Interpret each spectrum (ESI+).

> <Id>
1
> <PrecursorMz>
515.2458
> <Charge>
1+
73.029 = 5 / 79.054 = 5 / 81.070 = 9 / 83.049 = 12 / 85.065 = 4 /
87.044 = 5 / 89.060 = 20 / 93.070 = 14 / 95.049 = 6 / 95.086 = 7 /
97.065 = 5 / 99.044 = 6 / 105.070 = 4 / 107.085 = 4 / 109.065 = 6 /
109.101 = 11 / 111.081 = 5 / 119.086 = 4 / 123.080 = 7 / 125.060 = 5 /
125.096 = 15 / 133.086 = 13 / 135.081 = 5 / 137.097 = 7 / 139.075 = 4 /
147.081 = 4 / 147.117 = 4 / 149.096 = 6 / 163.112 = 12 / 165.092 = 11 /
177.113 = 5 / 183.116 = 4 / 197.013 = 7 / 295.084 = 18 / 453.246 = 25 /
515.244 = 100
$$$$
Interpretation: Low-mass fragments fit 165.092 C10H13O2+, 163.112 C11H15O+, 149.096 C10H13O+, 147.117 C11H15+, 137.097 C9H13O+, 135.081 C9H11O+, 133.086 C6H13O3+, 125.096 C8H13O+, 125.060 C7H9O2+, 123.080 C8H11O+, 119.086 C9H11+, 111.081 C7H11O+, 109.101 C8H13+, 109.065 C7H9O+, 107.085 C8H11+, 105.070 C8H9+, 99.044 C5H7O2+, 97.065 C6H9O+, 95.086 C7H11+, 95.049 C6H7O+, 93.070 C7H9+, 89.060 C4H9O2+, 87.044 C4H7O2+, 85.065 C5H9O+, 83.049 C5H7O+, 81.070 C6H9+, 79.054 C6H7+, 73.029 C3H5O2+. It comes off at 4.1 min.

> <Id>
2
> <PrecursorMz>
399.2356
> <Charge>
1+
55.055 = 9 <C4H7+> / 67.055 = 18 <C5H7+> / 71.049 = 10 <C4H7O+> / 79.054 = 9 <C6H7+> / 81.070 = 19 <C6H9+> /
83.086 = 9 <C6H11+> / 93.070 = 10 <C7H9+> / 95.049 = 10 <C6H7O+> / 95.086 = 11 <C7H11+> / 97.101 = 29 <C7H13+> /
99.044 = 20 <C5H7O2+> / 107.086 = 22 <C8H11+> / 109.065 = 17 <C7H9O+> / 109.101 = 16 <C8H13+> / 111.044 = 8 <C6H7O2+> /
111.080 = 10 <C7H11O+> / 119.086 = 8 <C9H11+> / 123.081 = 10 <C8H11O+> / 125.096 = 43 <C8H13O+> / 127.076 = 19 <C7H11O2+> /
135.081 = 7 <C9H11O+> / 137.060 = 29 <C8H9O2+> / 137.096 = 8 <C9H13O+> / 155.070 = 10 <C8H11O3+> / 173.081 = 11 <C8H13O4+> /
179.002 = 12 / 183.100 = 12 <C8H16NaO3+> / 189.112 = 20 <C9H17O4+> / 197.012 = 94 / 215.023 = 32 /
227.129 = 9 <C12H19O4+> / 239.126 = 9 <C11H20NaO4+> / 295.084 = 11 / 380.244 = 8 / 381.245 = 8 /
399.237 = 100 <precursor>
$$$$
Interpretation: Best ion formula, uncertain: C19H36NaO7+. Confidence 0.84. It comes off at 4.1 min.

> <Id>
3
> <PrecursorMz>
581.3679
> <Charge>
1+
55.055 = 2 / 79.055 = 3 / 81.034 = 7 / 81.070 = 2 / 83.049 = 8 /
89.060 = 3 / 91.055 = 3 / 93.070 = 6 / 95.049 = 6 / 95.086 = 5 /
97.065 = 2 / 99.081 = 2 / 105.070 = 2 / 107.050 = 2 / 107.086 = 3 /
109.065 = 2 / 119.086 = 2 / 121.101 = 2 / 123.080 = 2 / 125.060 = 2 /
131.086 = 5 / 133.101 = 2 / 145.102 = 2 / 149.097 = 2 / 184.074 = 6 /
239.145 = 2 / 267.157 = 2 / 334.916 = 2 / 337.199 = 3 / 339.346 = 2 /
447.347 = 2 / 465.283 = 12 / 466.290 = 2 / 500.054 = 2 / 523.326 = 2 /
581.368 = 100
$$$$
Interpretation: Low-mass fragments fit 149.097 C10H13O+, 145.102 C11H13+, 133.101 C10H13+, 131.086 C10H11+, 125.060 C7H9O2+, 123.080 C8H11O+, 121.101 C9H13+, 119.086 C9H11+, 109.065 C7H9O+, 107.086 C8H11+, 107.050 C7H7O+, 105.070 C8H9+, 99.081 C6H11O+, 97.065 C6H9O+, 95.086 C7H11+, 95.049 C6H7O+, 93.070 C7H9+, 91.055 C7H7+, 89.060 C4H9O2+, 83.049 C5H7O+, 81.070 C6H9+, 81.034 C5H5O+, 79.055 C6H7+, 55.055 C4H7+. It comes off at 4.1 min.

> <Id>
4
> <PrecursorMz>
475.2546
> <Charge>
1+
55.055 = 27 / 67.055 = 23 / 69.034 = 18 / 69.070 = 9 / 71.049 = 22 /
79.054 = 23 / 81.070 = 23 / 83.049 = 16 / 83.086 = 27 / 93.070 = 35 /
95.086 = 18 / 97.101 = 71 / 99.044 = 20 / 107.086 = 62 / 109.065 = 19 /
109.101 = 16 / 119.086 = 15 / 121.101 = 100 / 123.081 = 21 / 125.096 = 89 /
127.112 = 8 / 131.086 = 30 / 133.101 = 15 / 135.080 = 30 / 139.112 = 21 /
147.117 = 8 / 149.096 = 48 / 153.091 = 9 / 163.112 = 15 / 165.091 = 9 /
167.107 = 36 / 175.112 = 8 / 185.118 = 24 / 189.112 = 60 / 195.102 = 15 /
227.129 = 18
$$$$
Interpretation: Low-mass fragments fit 167.107 C10H15O2+, 165.091 C10H13O2+, 163.112 C11H15O+, 153.091 C9H13O2+, 149.096 C10H13O+, 147.117 C11H15+, 139.112 C9H15O+, 135.080 C9H11O+, 133.101 C10H13+, 131.086 C10H11+, 127.112 C8H15O+, 125.096 C8H13O+, 123.081 C8H11O+, 121.101 C9H13+, 119.086 C9H11+, 109.101 C8H13+, 109.065 C7H9O+, 107.086 C8H11+, 99.044 C5H7O2+, 97.101 C7H13+, 95.086 C7H11+, 93.070 C7H9+, 83.086 C6H11+, 83.049 C5H7O+, 81.070 C6H9+, 79.054 C6H7+, 71.049 C4H7O+, 69.070 C5H9+, 69.034 C4H5O+, 67.055 C5H7+, 55.055 C4H7+. Formula candidates: C23H39O10+, score 0.36. It comes off at 4.2 min.

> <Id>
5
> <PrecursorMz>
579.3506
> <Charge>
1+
67.055 = 3 <C5H7+> / 71.050 = 3 <C4H7O+> / 79.055 = 9 <C6H7+> / 81.034 = 11 <C5H5O+> / 81.070 = 6 <C6H9+> /
83.050 = 9 <C5H7O+> / 89.060 = 7 / 91.054 = 3 <C7H7+> / 93.070 = 8 <C7H9+> / 95.049 = 7 <C6H7O+> /
95.086 = 6 <C7H11+> / 97.065 = 3 <C6H9O+> / 99.044 = 3 <C5H7O2+> / 105.070 = 6 <C8H9+> / 107.086 = 7 <C8H11+> /
109.065 = 7 <C7H9O+> / 119.086 = 3 <C9H11+> / 121.101 = 2 <C9H13+> / 123.081 = 6 <C8H11O+> / 125.060 = 2 <C7H9O2+> /
125.097 = 6 <C8H13O+> / 131.086 = 4 <C10H11+> / 133.086 = 3 / 133.102 = 3 <C10H13+> / 149.096 = 3 <C10H13O+> /
159.081 = 2 <C11H11O+> / 163.040 = 3 <C9H7O3+> / 163.077 = 3 / 167.071 = 3 <C9H11O3+> / 177.092 = 2 <C11H13O2+> /
183.102 = 3 <C10H15O3+> / 377.232 = 3 <C22H33O5+> / 379.211 = 3 <C21H31O6+> / 463.270 = 7 <C26H39O7+> / 561.338 = 3 /
579.354 = 100 <precursor>
$$$$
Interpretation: Best ion formula, uncertain: C32H51O9+. This scan alone may not settle the call. Confidence 0.79. It comes off at 4.2 min.

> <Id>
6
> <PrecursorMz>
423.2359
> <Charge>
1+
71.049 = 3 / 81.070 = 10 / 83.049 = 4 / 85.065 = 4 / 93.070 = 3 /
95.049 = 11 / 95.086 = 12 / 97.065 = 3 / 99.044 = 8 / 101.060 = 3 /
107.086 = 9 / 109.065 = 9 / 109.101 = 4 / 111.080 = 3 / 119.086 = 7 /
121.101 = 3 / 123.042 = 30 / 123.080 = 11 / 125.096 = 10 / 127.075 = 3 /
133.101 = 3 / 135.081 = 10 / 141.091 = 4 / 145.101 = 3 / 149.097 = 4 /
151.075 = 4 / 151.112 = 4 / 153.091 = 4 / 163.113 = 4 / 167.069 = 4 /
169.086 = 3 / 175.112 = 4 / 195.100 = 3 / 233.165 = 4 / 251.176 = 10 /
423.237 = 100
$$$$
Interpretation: Low-mass fragments fit 153.091 C9H13O2+, 151.112 C10H15O+, 149.097 C10H13O+, 145.101 C11H13+, 141.091 C8H13O2+, 135.081 C9H11O+, 133.101 C10H13+, 127.075 C7H11O2+, 125.096 C8H13O+, 123.080 C8H11O+, 121.101 C9H13+, 119.086 C9H11+, 111.080 C7H11O+, 109.101 C8H13+, 109.065 C7H9O+, 107.086 C8H11+, 101.060 C5H9O2+, 99.044 C5H7O2+, 97.065 C6H9O+, 95.086 C7H11+, 95.049 C6H7O+, 93.070 C7H9+, 85.065 C5H9O+, 83.049 C5H7O+, 81.070 C6H9+, 71.049 C4H7O+. It comes off at 4.2 min.

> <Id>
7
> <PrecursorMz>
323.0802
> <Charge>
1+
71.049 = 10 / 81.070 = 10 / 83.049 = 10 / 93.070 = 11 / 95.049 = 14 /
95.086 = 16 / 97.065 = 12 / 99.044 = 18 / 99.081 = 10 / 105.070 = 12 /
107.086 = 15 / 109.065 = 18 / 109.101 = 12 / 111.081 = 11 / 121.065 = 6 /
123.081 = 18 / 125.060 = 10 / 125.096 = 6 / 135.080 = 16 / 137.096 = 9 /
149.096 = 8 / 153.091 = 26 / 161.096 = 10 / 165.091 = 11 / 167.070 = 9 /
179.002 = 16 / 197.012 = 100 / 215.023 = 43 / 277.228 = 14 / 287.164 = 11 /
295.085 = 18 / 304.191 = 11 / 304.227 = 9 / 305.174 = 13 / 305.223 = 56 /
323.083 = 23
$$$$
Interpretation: Reads as metal adduct ion. This scan alone may not settle the call. Confidence 0.68. It comes off at 4.2 min.

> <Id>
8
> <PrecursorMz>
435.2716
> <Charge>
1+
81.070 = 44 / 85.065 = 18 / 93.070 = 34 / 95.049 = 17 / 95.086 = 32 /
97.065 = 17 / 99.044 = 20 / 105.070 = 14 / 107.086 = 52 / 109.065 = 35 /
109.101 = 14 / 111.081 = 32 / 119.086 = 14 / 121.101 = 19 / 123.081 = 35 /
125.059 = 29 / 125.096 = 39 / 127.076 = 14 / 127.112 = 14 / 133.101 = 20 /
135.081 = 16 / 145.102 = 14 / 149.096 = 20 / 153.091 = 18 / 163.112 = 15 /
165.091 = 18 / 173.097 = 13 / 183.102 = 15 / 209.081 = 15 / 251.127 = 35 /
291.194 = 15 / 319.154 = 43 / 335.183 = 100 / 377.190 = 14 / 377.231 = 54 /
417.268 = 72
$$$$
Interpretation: Low-mass fragments fit 165.091 C10H13O2+, 163.112 C11H15O+, 153.091 C9H13O2+, 149.096 C10H13O+, 145.102 C11H13+, 135.081 C9H11O+, 133.101 C10H13+, 127.112 C8H15O+, 125.096 C8H13O+, 125.059 C7H9O2+, 123.081 C8H11O+, 121.101 C9H13+, 119.086 C9H11+, 111.081 C7H11O+, 109.101 C8H13+, 109.065 C7H9O+, 107.086 C8H11+, 105.070 C8H9+, 99.044 C5H7O2+, 97.065 C6H9O+, 95.086 C7H11+, 95.049 C6H7O+, 93.070 C7H9+, 85.065 C5H9O+, 81.070 C6H9+. It comes off at 4.2 min.

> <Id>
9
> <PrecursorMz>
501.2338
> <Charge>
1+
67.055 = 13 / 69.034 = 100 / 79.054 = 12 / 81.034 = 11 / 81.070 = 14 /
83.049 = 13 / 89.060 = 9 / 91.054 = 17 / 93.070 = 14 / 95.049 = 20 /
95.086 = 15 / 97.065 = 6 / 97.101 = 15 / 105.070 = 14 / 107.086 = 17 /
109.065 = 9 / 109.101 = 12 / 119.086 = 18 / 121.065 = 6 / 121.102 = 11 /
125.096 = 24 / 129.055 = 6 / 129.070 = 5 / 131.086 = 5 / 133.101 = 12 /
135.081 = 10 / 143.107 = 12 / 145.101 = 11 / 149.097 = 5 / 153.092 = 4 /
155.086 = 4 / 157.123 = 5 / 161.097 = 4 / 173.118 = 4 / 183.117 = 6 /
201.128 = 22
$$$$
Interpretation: Low-mass fragments fit 157.123 C9H17O2+, 145.101 C11H13+, 143.107 C8H15O2+, 135.081 C9H11O+, 133.101 C10H13+, 131.086 C10H11+, 129.055 C6H9O3+, 125.096 C8H13O+, 121.102 C9H13+, 121.065 C8H9O+, 119.086 C9H11+, 109.101 C8H13+, 109.065 C7H9O+, 107.086 C8H11+, 105.070 C8H9+, 97.101 C7H13+, 97.065 C6H9O+, 95.086 C7H11+, 95.049 C6H7O+, 93.070 C7H9+, 91.054 C7H7+, 89.060 C4H9O2+, 83.049 C5H7O+, 81.070 C6H9+, 81.034 C5H5O+, 79.054 C6H7+, 69.034 C4H5O+, 67.055 C5H7+. Formula candidates: C24H37O11+, score 0.42. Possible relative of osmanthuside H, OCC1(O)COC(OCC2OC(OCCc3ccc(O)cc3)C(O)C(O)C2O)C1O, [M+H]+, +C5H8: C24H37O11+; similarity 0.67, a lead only. It comes off at 4.2 min.

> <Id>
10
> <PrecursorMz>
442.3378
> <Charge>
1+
57.034 = 8 <C3H5O+> / 59.050 = 100 <C3H7O+> / 81.070 = 3 / 83.049 = 3 / 93.070 = 3 /
95.049 = 3 / 95.086 = 3 / 97.101 = 3 / 99.044 = 3 / 99.081 = 4 /
107.086 = 4 / 109.065 = 3 / 109.101 = 3 / 111.081 = 2 / 115.075 = 4 <C6H11O2+> /
117.091 = 41 <C6H13O2+> / 123.081 = 4 / 125.097 = 7 <C8H13O+> / 135.081 = 3 / 149.060 = 3 /
149.096 = 4 / 153.091 = 3 / 175.133 = 14 <C9H19O3+> / 184.074 = 3 / 233.175 = 3
$$$$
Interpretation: Likely PPG (7), CC(O)COC(C)COC(C)COC(C)COC(C)COC(C)COC(C)CO (C21H44O8, [M+NH4]+). Class: Organooxygen compounds. Confidence 0.82. It comes off at 4.2 min.
Candidates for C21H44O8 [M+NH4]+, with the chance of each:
- PPG (7), CC(O)COC(C)COC(C)COC(C)COC(C)COC(C)COC(C)CO, p=82%
- CC(O)COCC(C)OCC(C)OCC(C)OCC(C)OCC(C)OCC(C)O, p=3%
- not listed, p=15%

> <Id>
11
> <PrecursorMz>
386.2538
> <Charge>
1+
59.050 = 8 <C3H7O+> / 67.055 = 8 <C5H7+> / 69.070 = 9 <C5H9+> / 71.049 = 4 / 71.086 = 9 <C5H11+> /
79.054 = 6 <C6H7+> / 81.070 = 9 <C6H9+> / 83.049 = 6 <C5H7O+> / 84.045 = 4 / 86.060 = 26 /
87.044 = 19 <C4H7O2+> / 93.070 = 8 <C7H9+> / 95.086 = 19 <C7H11+> / 98.060 = 6 / 99.044 = 6 <C5H7O2+> /
99.081 = 7 <C6H11O+> / 107.086 = 14 <C8H11+> / 109.101 = 8 <C8H13+> / 119.086 = 7 <C9H11+> / 121.102 = 8 <C9H13+> /
125.096 = 10 <C8H13O+> / 130.123 = 15 / 135.081 = 7 <C9H11O+> / 137.097 = 6 <C9H13O+> / 138.128 = 16 /
149.096 = 8 <C10H13O+> / 153.092 = 6 <C9H13O2+> / 198.149 = 97 <C11H20NO2+> / 206.154 = 7 <C13H20NO+> / 216.160 = 100 <C11H22NO3+> /
217.163 = 7 / 224.164 = 10 <C13H22NO2+> / 270.170 = 8 <C14H24NO4+> / 287.147 = 8 / 368.244 = 33 <C20H34NO5+> /
386.255 = 62 <precursor>
$$$$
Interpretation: The ion is C20H36NO6+. This scan alone may not settle the call. Confidence 0.93. It comes off at 4.2 min.

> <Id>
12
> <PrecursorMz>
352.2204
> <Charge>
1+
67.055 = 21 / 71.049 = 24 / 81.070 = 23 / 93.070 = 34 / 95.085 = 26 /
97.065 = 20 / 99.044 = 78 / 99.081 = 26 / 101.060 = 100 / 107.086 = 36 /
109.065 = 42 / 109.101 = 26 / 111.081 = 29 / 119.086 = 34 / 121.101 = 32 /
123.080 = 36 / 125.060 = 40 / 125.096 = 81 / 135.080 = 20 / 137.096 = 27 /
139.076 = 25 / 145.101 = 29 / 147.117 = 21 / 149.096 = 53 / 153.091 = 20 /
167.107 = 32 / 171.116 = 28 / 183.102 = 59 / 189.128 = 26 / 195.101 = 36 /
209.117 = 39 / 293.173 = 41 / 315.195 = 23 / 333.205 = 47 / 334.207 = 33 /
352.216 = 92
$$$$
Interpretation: Low-mass fragments fit 167.107 C10H15O2+, 153.091 C9H13O2+, 149.096 C10H13O+, 147.117 C11H15+, 145.101 C11H13+, 139.076 C8H11O2+, 137.096 C9H13O+, 135.080 C9H11O+, 125.096 C8H13O+, 125.060 C7H9O2+, 123.080 C8H11O+, 121.101 C9H13+, 119.086 C9H11+, 111.081 C7H11O+, 109.101 C8H13+, 109.065 C7H9O+, 107.086 C8H11+, 101.060 C5H9O2+, 99.081 C6H11O+, 99.044 C5H7O2+, 97.065 C6H9O+, 95.085 C7H11+, 93.070 C7H9+, 81.070 C6H9+, 71.049 C4H7O+, 67.055 C5H7+. Formula candidates: C16H31N3NaO4+, score 0.15. It comes off at 4.2 min.

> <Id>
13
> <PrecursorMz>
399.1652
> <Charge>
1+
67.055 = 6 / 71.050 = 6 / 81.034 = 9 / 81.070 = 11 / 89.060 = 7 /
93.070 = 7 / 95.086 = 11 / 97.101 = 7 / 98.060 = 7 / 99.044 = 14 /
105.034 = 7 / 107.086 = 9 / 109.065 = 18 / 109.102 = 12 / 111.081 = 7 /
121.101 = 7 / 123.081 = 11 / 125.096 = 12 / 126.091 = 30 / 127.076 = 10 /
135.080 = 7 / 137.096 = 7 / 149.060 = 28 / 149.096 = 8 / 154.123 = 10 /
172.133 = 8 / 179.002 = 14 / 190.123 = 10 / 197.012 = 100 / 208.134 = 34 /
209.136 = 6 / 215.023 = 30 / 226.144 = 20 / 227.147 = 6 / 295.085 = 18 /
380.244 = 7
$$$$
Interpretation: The ion is C19H27O9+. This scan alone may not settle the call. Some main peaks are unassigned, so the spectrum may be mixed. It comes off at 4.2 min.

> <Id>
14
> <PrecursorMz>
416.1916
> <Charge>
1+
55.055 = 31 <C4H7+> / 67.055 = 28 <C5H7+> / 69.070 = 14 <C5H9+> / 79.055 = 38 <C6H7+> / 81.070 = 30 <C6H9+> /
83.049 = 16 <C5H7O+> / 83.086 = 59 <C6H11+> / 89.060 = 83 <C4H9O2+> / 93.070 = 46 <C7H9+> / 95.049 = 16 <C6H7O+> /
95.086 = 44 <C7H11+> / 97.101 = 49 <C7H13+> / 99.044 = 27 <C5H7O2+> / 105.033 = 59 <C7H5O+> / 107.086 = 50 <C8H11+> /
109.065 = 28 <C7H9O+> / 109.101 = 47 <C8H13+> / 111.080 = 30 <C7H11O+> / 119.085 = 16 <C9H11+> / 121.101 = 29 <C9H13+> /
123.081 = 37 <C8H11O+> / 125.096 = 82 <C8H13O+> / 130.979 = 39 / 149.060 = 100 <C9H9O2+> / 150.984 = 34 /
153.092 = 34 <C9H13O2+> / 154.123 = 35 <C9H16NO+> / 165.128 = 27 <C11H17O+> / 167.071 = 83 <C9H11O3+> / 181.050 = 54 <C9H9O4+> /
189.112 = 34 <C9H17O4+> / 235.005 = 26 / 253.016 = 41 / 311.058 = 59 / 312.061 = 33 /
398.255 = 17
$$$$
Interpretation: The ion is C19H30NO9+. This scan alone may not settle the call. Confidence 0.92. It comes off at 4.2 min.

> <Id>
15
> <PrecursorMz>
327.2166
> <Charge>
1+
67.055 = 16 <C5H7+> / 69.070 = 19 <C5H9+> / 71.049 = 20 <C4H7O+> / 79.054 = 19 <C6H7+> / 81.070 = 34 <C6H9+> /
93.070 = 38 <C7H9+> / 95.049 = 23 <C6H7O+> / 95.086 = 35 <C7H11+> / 97.065 = 33 <C6H9O+> / 99.044 = 25 <C5H7O2+> /
99.080 = 27 <C6H11O+> / 105.034 = 27 <C7H5O+> / 107.086 = 35 <C8H11+> / 109.065 = 18 <C7H9O+> / 109.101 = 34 <C8H13+> /
119.086 = 25 <C9H11+> / 121.101 = 19 <C9H13+> / 123.081 = 22 <C8H11O+> / 125.096 = 24 <C8H13O+> / 127.112 = 35 <C8H15O+> /
133.101 = 20 <C10H13+> / 137.060 = 16 <C8H9O2+> / 137.096 = 22 <C9H13O+> / 138.091 = 18 / 145.102 = 18 <C11H13+> /
151.112 = 23 <C10H15O+> / 154.123 = 26 / 155.107 = 21 <C9H15O2+> / 163.075 = 20 <C10H11O2+> / 163.112 = 100 <C11H15O+> /
170.118 = 21 / 172.133 = 30 / 201.006 = 18 / 249.185 = 64 <C16H25O2+> / 308.187 = 17 /
308.222 = 33
$$$$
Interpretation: Ion C18H31O5+, likely [M+H]+ of C18H30O5; structure open. Confidence 0.77. It comes off at 4.2 min.

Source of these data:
Instrument: Q Exactive
Sample: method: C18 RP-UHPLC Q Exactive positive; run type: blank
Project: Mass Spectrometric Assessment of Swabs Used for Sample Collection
Keywords: Swab, metabolomics, GNPS, feces
